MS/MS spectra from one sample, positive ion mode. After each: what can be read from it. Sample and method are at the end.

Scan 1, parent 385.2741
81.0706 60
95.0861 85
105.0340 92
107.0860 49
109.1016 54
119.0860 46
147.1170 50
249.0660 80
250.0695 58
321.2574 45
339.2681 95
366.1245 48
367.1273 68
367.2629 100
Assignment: Low-mass fragments fit 147.1170 C11H15+, 119.0860 C9H11+, 109.1016 C8H13+, 107.0860 C8H11+, 95.0861 C7H11+. No formula scored well. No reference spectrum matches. tR 39.9 min.

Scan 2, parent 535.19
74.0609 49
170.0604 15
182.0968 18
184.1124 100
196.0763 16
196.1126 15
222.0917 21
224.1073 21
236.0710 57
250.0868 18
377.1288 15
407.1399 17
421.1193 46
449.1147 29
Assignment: No formula scored well. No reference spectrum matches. tR 40.0 min.

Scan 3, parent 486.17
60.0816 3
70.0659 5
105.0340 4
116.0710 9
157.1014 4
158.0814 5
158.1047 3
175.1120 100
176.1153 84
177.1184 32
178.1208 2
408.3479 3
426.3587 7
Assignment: Low-mass fragments fit 158.0814 C7H12NO3+, 116.0710 C5H10NO2+. No formula scored well. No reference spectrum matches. tR 40.0 min.

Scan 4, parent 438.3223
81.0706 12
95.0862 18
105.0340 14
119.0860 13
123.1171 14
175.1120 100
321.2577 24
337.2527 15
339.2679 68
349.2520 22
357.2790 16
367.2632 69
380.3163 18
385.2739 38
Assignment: Low-mass fragments fit 123.1171 C9H15+, 119.0860 C9H11+, 95.0862 C7H11+. No formula scored well. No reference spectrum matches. tR 40.0 min.

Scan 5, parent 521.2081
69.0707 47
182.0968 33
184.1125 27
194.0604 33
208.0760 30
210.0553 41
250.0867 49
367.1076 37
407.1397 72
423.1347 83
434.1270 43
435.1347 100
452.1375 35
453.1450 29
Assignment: No formula scored well. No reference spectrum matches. tR 40.0 min.

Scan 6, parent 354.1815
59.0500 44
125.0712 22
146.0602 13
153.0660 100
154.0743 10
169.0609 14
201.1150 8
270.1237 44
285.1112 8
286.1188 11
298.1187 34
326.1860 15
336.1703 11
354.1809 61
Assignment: Low-mass fragments fit 169.0609 C7H9N2O3+, 153.0660 C7H9N2O2+, 125.0712 C6H9N2O+. No formula scored well. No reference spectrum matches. tR 40.0 min.

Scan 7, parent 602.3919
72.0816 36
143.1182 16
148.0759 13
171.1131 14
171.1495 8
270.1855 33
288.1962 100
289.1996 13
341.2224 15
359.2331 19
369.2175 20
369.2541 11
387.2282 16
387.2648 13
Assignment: Low-mass fragments fit 171.1495 C9H19N2O+, 171.1131 C8H15N2O2+, 143.1182 C7H15N2O+. No formula scored well. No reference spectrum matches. tR 40.0 min.

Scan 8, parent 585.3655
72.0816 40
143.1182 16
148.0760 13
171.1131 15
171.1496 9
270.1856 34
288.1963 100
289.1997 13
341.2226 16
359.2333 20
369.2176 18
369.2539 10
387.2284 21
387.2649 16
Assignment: Low-mass fragments fit 171.1496 C9H19N2O+, 171.1131 C8H15N2O2+, 143.1182 C7H15N2O+. No formula scored well. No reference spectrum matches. tR 40.0 min.

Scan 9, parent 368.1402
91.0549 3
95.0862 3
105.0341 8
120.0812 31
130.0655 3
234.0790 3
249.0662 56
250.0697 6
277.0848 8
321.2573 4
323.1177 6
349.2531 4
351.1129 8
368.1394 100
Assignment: Low-mass fragments fit 130.0655 C9H8N+, 120.0812 C8H10N+, 95.0862 C7H11+. Commonly read as 120.0812 (phenylalanine immonium), though other structures fit. No formula scored well. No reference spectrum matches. tR 40.0 min.

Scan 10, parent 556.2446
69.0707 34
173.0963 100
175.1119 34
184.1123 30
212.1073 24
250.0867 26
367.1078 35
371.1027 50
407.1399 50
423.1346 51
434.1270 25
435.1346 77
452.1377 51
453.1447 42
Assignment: No formula scored well. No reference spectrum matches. tR 40.1 min.

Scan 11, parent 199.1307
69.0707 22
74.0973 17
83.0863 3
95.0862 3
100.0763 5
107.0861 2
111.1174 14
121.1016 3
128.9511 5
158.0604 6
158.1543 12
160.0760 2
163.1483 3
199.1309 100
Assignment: No formula scored well. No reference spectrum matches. tR 40.1 min.

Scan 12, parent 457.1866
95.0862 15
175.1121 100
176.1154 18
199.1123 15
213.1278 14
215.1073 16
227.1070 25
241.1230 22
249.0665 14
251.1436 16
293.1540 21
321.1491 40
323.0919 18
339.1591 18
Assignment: Low-mass fragments fit 95.0862 C7H11+. No formula scored well. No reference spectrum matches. tR 40.1 min.

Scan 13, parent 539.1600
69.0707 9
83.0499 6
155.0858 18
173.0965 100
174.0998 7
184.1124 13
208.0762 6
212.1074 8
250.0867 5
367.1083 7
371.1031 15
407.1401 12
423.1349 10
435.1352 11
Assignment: Low-mass fragments fit 155.0858 C12H11+. No formula scored well. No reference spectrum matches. tR 40.1 min.

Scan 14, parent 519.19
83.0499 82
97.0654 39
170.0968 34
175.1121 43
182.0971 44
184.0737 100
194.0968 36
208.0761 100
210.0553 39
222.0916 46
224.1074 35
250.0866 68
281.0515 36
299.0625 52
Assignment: Low-mass fragments fit 170.0968 C12H12N+, 97.0654 C6H9O+. No formula scored well. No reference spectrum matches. tR 40.1 min.

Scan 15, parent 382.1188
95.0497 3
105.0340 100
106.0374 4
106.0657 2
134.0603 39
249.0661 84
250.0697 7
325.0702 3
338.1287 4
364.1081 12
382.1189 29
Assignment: No formula scored well. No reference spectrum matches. tR 40.1 min.

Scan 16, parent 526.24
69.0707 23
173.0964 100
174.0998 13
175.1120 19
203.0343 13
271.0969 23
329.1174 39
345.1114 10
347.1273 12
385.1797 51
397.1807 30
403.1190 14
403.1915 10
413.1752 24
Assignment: No formula scored well. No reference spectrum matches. tR 40.1 min.

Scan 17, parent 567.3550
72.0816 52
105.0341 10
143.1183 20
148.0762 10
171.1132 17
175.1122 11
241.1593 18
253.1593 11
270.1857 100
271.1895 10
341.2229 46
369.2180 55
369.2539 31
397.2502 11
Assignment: Low-mass fragments fit 171.1132 C8H15N2O2+, 143.1183 C7H15N2O+. No formula scored well. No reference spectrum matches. tR 40.1 min.

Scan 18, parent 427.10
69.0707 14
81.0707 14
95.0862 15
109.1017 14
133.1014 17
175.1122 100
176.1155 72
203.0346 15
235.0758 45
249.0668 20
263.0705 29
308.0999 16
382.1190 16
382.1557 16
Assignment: Low-mass fragments fit 133.1014 C10H13+, 109.1017 C8H13+, 95.0862 C7H11+. No formula scored well. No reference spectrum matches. tR 40.1 min.

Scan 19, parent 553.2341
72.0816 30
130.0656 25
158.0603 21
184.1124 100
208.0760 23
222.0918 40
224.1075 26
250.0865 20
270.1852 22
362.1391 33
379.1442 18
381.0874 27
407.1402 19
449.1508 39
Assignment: Low-mass fragments fit 130.0656 C9H8N+. Commonly read as 130.0656 (indole methylene), though other structures fit. No formula scored well. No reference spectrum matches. tR 40.2 min.

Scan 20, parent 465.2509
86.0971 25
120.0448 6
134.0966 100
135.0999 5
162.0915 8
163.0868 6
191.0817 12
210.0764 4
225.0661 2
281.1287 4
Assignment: Low-mass fragments fit 134.0966 C9H12N+, 86.0971 C5H12N+. Commonly read as 86.0971 (leucine or isoleucine immonium), though other structures fit. No formula scored well. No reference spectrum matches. tR 40.2 min.

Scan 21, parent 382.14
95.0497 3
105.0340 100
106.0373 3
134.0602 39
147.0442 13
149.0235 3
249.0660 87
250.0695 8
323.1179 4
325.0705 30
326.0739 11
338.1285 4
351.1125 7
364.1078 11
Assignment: No formula scored well. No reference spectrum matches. tR 40.2 min.

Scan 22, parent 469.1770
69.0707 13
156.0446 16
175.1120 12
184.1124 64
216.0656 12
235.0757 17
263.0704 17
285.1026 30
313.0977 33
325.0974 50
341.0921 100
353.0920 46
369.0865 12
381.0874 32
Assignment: Probably not a sample metabolite as such: calcium adduct ion, CaC18H36NO8Cl+. tR 40.2 min.

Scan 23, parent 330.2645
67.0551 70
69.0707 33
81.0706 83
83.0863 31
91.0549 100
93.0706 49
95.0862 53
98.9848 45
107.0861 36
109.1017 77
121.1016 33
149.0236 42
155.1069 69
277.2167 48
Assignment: Low-mass fragments fit 155.1069 C9H15O2+, 121.1016 C9H13+, 109.1017 C8H13+, 107.0861 C8H11+, 95.0862 C7H11+. No formula scored well. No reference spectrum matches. tR 40.2 min.

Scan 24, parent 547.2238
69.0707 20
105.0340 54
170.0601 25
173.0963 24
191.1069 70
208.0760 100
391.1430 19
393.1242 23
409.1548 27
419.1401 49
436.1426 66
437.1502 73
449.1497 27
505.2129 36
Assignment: No formula scored well. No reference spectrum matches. tR 40.2 min.

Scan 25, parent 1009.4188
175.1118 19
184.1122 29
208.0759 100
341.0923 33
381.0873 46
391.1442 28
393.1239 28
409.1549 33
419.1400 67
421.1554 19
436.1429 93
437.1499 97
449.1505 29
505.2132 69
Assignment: Possibly a dimer of the ion at 505.2132. No formula scored well. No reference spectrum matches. tR 40.3 min.

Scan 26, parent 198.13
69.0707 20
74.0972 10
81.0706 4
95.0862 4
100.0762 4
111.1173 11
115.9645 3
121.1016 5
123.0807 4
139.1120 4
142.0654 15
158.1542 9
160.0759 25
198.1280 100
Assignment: Low-mass fragments fit 121.1016 C9H13+, 111.1173 C8H15+, 95.0862 C7H11+. No formula scored well. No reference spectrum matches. tR 40.3 min.

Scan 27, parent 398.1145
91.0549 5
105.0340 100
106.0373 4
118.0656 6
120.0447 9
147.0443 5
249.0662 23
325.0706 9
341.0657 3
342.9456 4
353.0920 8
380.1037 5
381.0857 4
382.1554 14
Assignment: Low-mass fragments fit 118.0656 C8H8N+. No formula scored well. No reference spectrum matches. tR 40.3 min.

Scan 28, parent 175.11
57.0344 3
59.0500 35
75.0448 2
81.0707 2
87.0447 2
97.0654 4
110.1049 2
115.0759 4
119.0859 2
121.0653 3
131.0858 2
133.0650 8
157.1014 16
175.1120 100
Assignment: Low-mass fragments fit 119.0859 C9H11+, 115.0759 C6H11O2+, 97.0654 C6H9O+. No formula scored well. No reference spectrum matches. tR 40.3 min.

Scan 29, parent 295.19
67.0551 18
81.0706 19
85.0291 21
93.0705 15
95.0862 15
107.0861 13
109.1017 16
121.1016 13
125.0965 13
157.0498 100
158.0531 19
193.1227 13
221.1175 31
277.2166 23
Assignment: Low-mass fragments fit 157.0498 C7H9O4+, 109.1017 C8H13+, 107.0861 C8H11+, 95.0862 C7H11+, 93.0705 C7H9+. No formula scored well. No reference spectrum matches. tR 40.3 min.

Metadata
Sample origin: Aspergillus terreus
Acquired on: Q Exactive
Study: FAC-MS A terreus
